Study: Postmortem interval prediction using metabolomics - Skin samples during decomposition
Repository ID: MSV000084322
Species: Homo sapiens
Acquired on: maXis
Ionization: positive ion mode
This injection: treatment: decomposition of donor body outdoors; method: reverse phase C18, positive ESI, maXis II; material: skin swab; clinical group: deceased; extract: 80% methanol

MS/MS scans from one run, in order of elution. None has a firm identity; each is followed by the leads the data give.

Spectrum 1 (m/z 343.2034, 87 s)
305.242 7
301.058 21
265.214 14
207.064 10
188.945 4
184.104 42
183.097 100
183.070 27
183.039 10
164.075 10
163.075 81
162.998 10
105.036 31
Tentative formulas, best first: C17H31N2O3S+ (score 0.20, explains 70%).

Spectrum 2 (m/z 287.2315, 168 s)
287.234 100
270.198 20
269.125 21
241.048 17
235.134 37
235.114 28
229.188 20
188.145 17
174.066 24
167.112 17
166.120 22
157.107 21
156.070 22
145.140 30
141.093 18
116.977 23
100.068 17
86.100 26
No annotation.

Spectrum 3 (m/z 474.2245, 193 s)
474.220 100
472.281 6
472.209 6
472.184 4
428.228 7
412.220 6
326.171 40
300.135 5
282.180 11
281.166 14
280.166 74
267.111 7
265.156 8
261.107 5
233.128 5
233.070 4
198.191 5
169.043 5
Tentative formulas, best first: C22H37NO8P+ (score 0.13, explains 89%).
